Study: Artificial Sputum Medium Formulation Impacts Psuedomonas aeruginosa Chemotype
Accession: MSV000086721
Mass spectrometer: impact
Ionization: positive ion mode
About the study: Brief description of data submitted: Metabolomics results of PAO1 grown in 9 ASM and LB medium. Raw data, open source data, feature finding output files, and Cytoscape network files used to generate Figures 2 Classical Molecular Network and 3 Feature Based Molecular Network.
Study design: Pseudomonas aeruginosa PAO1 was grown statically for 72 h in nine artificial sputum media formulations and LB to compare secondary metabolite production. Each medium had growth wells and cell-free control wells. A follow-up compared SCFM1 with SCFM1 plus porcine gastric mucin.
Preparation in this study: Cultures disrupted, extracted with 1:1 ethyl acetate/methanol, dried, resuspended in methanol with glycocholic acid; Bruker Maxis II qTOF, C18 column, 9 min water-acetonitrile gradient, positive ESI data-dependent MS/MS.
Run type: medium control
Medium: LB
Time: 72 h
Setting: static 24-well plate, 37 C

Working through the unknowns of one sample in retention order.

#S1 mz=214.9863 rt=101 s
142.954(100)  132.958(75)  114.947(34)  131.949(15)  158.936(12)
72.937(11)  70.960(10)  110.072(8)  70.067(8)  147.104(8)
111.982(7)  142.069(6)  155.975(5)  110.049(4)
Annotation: Likely inorganic or metal-containing ion.

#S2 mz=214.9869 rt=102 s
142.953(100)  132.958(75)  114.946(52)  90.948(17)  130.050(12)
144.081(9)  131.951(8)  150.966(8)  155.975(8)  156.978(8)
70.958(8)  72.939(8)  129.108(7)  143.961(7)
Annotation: Likely inorganic or metal-containing ion.

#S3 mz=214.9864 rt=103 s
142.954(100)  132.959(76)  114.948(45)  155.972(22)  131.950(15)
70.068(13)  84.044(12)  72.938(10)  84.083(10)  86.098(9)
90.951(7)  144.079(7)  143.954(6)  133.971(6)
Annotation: Likely inorganic or metal-containing ion.

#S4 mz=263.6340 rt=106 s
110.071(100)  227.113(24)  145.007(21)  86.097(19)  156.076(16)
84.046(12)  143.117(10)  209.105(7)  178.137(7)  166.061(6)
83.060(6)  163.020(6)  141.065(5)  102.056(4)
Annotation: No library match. No confident formula.

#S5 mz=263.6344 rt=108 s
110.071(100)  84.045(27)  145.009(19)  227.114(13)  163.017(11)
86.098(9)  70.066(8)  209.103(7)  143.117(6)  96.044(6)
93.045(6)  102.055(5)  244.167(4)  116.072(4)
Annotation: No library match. No confident formula.

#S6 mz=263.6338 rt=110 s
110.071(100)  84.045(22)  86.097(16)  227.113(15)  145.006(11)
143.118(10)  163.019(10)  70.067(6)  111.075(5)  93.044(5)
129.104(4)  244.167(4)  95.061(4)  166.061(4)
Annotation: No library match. No confident formula.

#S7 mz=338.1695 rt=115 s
84.045(100) [C4H6NO+]  258.155(82)  286.151(79)  102.055(64) [C4H8NO2+]  130.049(56) [C5H8NO3+]
241.130(56)  148.063(40)  112.086(38)  129.102(31) [C6H13N2O+]  84.081(31) [C5H10N+]
157.109(28)  269.123(24)  155.096(23)  323.145(23)
Annotation: Ion formula probably C14H25N3NaO5+. This ion alone may not settle the call.

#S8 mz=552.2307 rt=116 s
203.102(100) [C8H15N2O4+]  136.075(64) [C8H10NO+]  204.107(15)  159.076(11) [C6H11N2O3+]  70.066(11) [C4H8N+]
137.078(9)  187.071(7) [C7H11N2O4+]  366.166(6)  244.127(3)  245.111(3)
147.077(2)  119.050(2)  305.115(2)  217.116(2)
Annotation: [M+H]+ of C24H33N5O10; a weak lead is CC(NC(=O)C(N)CC(=O)O)C(=O)NC(Cc1ccc(O)cc1)C(=O)N1CCCC1C(=O)NC(CO)C(=O)O or something close to it.
Structure candidates for C24H33N5O10 [M+H]+, most likely first: CC(NC(=O)C(N)CC(=O)O)C(=O)NC(Cc1ccc(O)cc1)C(=O)N1CCCC1C(=O)NC(CO)C(=O)O 0.24; NCC(=O)NC(CCC(=O)O)C(=O)NC(Cc1ccc(O)cc1)C(=O)N1CCCC1C(=O)NC(CO)C(=O)O (in silico) 0.03; other 0.73

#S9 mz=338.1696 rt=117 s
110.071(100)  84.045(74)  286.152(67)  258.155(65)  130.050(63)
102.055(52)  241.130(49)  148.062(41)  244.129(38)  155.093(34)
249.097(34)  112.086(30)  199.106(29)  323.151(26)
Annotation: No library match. Ranked ion formulas (unconfirmed): C16H24N3O5+ (92% of fragment height). Small ions: 130.050 C5H8NO3+, 102.055 C4H8NO2+, 84.045 C4H6NO+. Possible markers: 84.045 (glutamate or glutamine fragment).

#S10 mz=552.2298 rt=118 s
203.102(100) [C8H15N2O4+]  136.075(71) [C8H10NO+]  204.105(11)  159.076(9) [C6H11N2O3+]  187.070(6)
70.066(6) [C4H8N+]  366.166(5) [C17H24N3O6+ (loss of C7H10N2O4)]  137.078(4)  350.135(4)  119.049(3)
Annotation: [M+H]+ of C24H33N5O10; a weak lead is CC(NC(=O)C(N)CC(=O)O)C(=O)NC(Cc1ccc(O)cc1)C(=O)N1CCCC1C(=O)NC(CO)C(=O)O or something close to it. Class: Polypeptides.
Structure candidates for C24H33N5O10 [M+H]+, most likely first: CC(NC(=O)C(N)CC(=O)O)C(=O)NC(Cc1ccc(O)cc1)C(=O)N1CCCC1C(=O)NC(CO)C(=O)O 0.24; NCC(=O)NC(CCC(=O)O)C(=O)NC(Cc1ccc(O)cc1)C(=O)N1CCCC1C(=O)NC(CO)C(=O)O (in silico) 0.03; other 0.73

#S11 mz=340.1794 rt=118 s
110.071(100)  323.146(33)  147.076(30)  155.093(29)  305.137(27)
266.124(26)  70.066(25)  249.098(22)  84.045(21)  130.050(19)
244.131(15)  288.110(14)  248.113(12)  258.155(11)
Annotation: Likely metal adduct ion.

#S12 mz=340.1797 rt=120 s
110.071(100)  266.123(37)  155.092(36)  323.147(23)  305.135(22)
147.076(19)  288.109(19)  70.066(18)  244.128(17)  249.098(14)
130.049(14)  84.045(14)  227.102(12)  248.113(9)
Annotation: Likely metal adduct ion.

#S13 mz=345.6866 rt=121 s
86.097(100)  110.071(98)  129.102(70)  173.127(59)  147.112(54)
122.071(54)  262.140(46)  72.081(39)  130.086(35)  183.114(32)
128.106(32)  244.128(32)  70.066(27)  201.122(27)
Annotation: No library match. No confident formula. Small ions: 86.097 C5H12N+, 72.081 C4H10N+, 70.066 C4H8N+. Possible markers: 86.097 (leucine or isoleucine immonium), 70.066 (proline immonium).

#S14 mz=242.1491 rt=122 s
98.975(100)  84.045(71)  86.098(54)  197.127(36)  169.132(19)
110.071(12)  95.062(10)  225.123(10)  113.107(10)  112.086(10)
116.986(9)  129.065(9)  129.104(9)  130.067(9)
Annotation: Likely formula C11H19N3O3 ([M+H]+, ion C11H20N3O3+). Much of the strong signal is not assigned to this ion.

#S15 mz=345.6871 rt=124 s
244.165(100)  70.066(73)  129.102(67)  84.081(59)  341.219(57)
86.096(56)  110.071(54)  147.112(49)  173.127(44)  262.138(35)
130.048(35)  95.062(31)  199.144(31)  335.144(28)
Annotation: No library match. No confident formula. Small ions: 86.096 C5H12N+, 84.081 C5H10N+, 70.066 C4H8N+. Possible markers: 86.096 (leucine or isoleucine immonium), 84.081 (lysine or pipecolate immonium), 70.066 (proline immonium).
